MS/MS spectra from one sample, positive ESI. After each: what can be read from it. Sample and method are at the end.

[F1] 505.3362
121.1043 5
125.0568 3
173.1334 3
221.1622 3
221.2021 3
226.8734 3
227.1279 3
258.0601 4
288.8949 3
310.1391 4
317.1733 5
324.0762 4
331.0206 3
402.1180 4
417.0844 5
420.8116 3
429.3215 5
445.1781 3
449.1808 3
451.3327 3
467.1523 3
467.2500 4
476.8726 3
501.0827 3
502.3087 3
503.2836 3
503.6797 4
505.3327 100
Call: Ion formula probably C24H50NaO9+. Another ion of the same compound would help confirm this. Eluted at 214 s.

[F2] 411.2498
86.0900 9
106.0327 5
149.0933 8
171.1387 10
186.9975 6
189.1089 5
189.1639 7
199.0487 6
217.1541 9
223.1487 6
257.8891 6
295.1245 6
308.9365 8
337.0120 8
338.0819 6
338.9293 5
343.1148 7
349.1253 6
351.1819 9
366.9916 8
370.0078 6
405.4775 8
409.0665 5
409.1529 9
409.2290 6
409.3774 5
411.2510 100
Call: The ion is C24H36NaO4+. Another ion of the same compound would help confirm this. Eluted at 240 s.

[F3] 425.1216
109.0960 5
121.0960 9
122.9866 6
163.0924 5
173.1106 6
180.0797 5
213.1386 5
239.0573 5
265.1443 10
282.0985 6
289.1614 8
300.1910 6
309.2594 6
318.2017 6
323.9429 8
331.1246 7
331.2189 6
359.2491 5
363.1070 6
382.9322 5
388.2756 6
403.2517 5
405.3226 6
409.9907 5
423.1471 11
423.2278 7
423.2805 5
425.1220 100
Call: Ion formula probably C21H22NaO8+. Another ion of the same compound would help confirm this. Eluted at 220 s.

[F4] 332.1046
95.0435 4
140.0107 24
141.1261 4 C9H17O+
141.9843 3
143.0275 3
149.0562 8
150.0612 6
160.9940 4
177.0282 21 C4H11NaO4P+
191.0997 3
195.0385 5
196.0375 3
234.0879 2
237.1006 3
244.9470 4
265.1370 3
266.9029 3
276.0428 10 C8H16NNaO4PS+
292.9807 3
293.0215 2
295.1516 3
306.9331 5
313.2779 3
322.1277 3
330.1256 8
332.1064 100 precursor
Call: Ion C12H24NNaO4PS+, likely [M+Na]+ of C12H24NO4PS; structure open. Another ion of the same compound would help confirm this. Eluted at 217 s.

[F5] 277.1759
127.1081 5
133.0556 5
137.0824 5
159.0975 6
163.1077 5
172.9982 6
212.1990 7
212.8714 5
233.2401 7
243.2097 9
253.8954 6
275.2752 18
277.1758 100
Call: Ion formula probably C15H26NaO3+. A better scan would help confirm this. Eluted at 232 s.

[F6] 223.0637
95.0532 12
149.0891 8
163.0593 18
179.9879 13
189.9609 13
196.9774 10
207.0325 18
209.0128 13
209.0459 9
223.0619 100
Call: Reads as siloxane background ion. A better scan would help confirm this. Eluted at 217 s.

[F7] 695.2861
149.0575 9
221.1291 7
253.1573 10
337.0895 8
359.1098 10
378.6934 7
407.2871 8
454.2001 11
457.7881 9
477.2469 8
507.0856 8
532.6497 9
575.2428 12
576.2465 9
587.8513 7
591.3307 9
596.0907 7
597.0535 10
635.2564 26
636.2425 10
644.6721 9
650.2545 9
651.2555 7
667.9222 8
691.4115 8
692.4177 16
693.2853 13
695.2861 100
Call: Ion formula probably C32H48NaO15+. A better scan would help confirm this. Eluted at 230 s.

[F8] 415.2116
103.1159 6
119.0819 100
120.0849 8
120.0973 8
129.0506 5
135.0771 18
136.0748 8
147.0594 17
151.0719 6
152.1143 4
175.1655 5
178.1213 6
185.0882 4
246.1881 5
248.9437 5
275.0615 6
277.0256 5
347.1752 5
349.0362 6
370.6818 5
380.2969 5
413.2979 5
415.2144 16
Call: Ion formula probably C24H31O6+. Much of the strong signal is not assigned to this ion. Eluted at 242 s.

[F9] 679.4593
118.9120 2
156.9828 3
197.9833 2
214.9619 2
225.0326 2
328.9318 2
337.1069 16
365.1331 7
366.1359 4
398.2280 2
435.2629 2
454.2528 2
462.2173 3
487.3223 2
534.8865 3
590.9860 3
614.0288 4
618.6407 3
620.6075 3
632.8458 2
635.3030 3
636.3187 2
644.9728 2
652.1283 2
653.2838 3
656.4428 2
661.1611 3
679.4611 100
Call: Ion formula probably C33H68NaO12+. Another ion of the same compound would help confirm this. Eluted at 247 s.

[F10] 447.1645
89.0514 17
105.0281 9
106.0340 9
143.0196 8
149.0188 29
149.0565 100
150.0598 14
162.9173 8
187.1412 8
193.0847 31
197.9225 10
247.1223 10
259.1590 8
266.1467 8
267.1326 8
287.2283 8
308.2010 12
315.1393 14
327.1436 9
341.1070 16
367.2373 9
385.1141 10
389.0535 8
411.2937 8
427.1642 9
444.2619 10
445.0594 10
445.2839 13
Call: Ion formula probably C23H27O9+. A better scan would help confirm this. Much of the strong signal is not assigned to this ion. Eluted at 220 s.

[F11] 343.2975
89.0533 8
105.0285 8 C2H5N2O3+
151.0710 6
159.0192 8
163.0722 24
164.0752 11
164.1434 7 C11H18N+
165.1283 9 C11H17O+
172.1310 5 C9H18NO2+
190.1635 6
190.9693 8
208.1032 7
209.1327 7
222.8909 9
230.9374 7
239.2044 6
240.2309 100 C15H30NO+
241.2364 31
255.1801 8
263.1345 8
276.8994 6
294.1865 6
323.1529 6
343.2996 17
Call: Ion formula probably C19H39N2O3+. A better scan would help confirm this. Eluted at 220 s.

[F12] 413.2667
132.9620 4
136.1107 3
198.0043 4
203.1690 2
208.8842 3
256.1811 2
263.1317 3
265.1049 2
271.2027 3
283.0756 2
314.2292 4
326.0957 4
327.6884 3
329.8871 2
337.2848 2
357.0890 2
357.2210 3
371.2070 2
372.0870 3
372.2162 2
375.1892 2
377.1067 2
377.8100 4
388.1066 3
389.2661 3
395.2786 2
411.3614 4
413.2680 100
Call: Ion formula probably C24H38NaO4+. A better scan would help confirm this. Eluted at 237 s.

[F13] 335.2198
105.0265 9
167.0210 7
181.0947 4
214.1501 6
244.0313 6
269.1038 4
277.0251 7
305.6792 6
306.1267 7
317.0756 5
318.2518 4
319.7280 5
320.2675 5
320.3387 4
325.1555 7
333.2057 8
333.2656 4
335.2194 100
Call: Ion formula probably C18H32NaO4+. A better scan would help confirm this. Eluted at 243 s.

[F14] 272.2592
99.0432 5 C5H7O2+
101.0735 8
105.0659 7
135.1118 8
151.1078 6
209.0126 8
215.1333 6
225.2407 6
230.2433 5
233.1015 10
252.9094 5
253.8468 6
254.2474 100 C16H32NO+
255.2553 11
256.2551 6
272.2575 39 precursor
Call: Ion formula probably C16H34NO2+. Eluted at 231 s.
Chance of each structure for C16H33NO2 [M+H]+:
  3-dehydrohexadecasphinganine, CCCCCCCCCCCCCC(=O)C(N)CO 13%
  not listed 87%

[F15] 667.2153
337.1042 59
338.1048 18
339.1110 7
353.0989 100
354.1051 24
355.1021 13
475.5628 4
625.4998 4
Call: Candidate ion formulas, none certain: C36H36NaO11+ 0.12. Eluted at 221 s.

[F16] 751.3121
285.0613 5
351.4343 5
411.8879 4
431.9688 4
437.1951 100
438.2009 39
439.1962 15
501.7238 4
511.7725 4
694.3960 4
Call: Candidate ion formulas, none certain: C44H47O11+ 0.33. Eluted at 242 s.

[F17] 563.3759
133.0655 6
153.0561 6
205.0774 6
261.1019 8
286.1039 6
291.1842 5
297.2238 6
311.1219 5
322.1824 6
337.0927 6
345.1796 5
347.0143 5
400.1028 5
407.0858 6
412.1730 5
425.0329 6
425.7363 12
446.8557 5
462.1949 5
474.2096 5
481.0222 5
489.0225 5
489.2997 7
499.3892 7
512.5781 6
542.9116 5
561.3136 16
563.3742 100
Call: Ion formula probably C27H56NaO10+. Another ion of the same compound would help confirm this. Eluted at 227 s.

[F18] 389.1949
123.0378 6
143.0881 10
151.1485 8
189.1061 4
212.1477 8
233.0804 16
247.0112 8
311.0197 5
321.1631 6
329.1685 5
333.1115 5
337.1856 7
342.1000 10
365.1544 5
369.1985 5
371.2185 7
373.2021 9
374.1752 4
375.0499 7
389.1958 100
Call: Ion formula probably C20H30NaO6+. A better scan would help confirm this. Eluted at 245 s.

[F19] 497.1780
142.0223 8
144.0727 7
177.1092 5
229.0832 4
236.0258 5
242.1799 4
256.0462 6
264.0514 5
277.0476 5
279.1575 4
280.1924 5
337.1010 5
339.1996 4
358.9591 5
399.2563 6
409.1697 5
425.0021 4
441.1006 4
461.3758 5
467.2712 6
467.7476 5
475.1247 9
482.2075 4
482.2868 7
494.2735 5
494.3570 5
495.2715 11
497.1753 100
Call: The ion is C25H30NaO9+. A better scan would help confirm this. Eluted at 235 s.

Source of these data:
Sample origin: Homo sapiens
Mass spectrometer: maXis
Clinical group: healthy
Material: feces
Title: DrugMetabolism
MassIVE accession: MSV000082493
